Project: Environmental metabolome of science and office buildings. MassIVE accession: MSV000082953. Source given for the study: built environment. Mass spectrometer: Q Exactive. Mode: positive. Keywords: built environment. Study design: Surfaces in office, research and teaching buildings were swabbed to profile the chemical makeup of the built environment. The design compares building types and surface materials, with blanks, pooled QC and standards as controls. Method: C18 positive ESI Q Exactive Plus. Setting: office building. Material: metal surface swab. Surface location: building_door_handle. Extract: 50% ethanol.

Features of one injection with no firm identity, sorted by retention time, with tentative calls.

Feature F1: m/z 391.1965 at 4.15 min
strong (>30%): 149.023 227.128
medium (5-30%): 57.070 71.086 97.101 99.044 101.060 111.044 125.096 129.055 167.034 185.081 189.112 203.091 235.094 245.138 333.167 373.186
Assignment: Losses from the precursor: H2O to 373.186, C6H10O4 to 245.138. Best ion formula, uncertain: C18H31O9+. Another ion of the same compound would help confirm this. Estimated probability 0.68.

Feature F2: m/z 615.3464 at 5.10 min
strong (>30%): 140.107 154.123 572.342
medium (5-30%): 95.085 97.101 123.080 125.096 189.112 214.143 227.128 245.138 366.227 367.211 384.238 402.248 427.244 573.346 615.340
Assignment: Best ion formula, uncertain: C30H51N2O11+. Estimated probability 0.59.

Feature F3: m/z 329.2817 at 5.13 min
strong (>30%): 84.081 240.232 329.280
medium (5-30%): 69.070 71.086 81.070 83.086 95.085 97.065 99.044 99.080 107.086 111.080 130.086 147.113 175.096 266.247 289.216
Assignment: Low-mass fragments fit 130.086 C6H12NO2+, 99.080 C6H11O+, 99.044 C5H7O2+, 95.085 C7H11+, 84.081 C5H10N+, 83.086 C6H11+, 81.070 C6H9+, 71.086 C5H11+. Possible markers: 84.081 (lysine or pipecolate immonium).

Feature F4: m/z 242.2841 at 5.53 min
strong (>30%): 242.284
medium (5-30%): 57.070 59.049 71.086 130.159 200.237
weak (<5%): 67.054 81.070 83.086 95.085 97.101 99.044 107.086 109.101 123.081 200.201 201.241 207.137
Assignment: Losses from the precursor: C3H6 to 200.237. The ion is C16H36N+.

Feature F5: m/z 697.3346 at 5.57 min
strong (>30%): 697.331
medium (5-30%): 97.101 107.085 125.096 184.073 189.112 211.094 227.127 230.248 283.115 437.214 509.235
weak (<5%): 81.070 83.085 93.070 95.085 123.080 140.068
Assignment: Low-mass fragments fit 125.096 C8H13O+, 123.080 C8H11O+, 107.085 C8H11+, 97.101 C7H13+, 95.085 C7H11+, 93.070 C7H9+, 83.085 C6H11+, 81.070 C6H9+.

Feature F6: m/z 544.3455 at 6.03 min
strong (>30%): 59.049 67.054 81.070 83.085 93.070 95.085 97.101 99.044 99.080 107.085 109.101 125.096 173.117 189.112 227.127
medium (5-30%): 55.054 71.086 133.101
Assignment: C28H50NO9+; most likely C28H46O9 as [M+NH4]+. No structure assigned. Estimated probability 0.79.

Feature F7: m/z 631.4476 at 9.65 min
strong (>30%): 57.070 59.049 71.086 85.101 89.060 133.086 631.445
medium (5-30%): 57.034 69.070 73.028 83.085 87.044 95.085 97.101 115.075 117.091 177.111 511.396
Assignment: Low-mass fragments fit 133.086 C6H13O3+, 117.091 C6H13O2+, 89.060 C4H9O2+, 87.044 C4H7O2+, 85.101 C6H13+, 71.086 C5H11+, 59.049 C3H7O+, 57.070 C4H9+. Possible markers: 133.086 (polyethylene glycol unit), 89.060 (polyethylene glycol unit).

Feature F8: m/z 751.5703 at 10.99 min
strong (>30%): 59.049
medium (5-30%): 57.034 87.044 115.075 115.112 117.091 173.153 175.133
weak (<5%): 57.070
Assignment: Low-mass fragments fit 173.153 C10H21O2+, 117.091 C6H13O2+, 115.112 C7H15O+, 115.075 C6H11O2+, 87.044 C4H7O2+, 59.049 C3H7O+, 57.034 C3H5O+. Formula candidates: C44H79O9+ (score 0.80, explains 88%). Top candidate: [M+H]+ of C44H78O9.
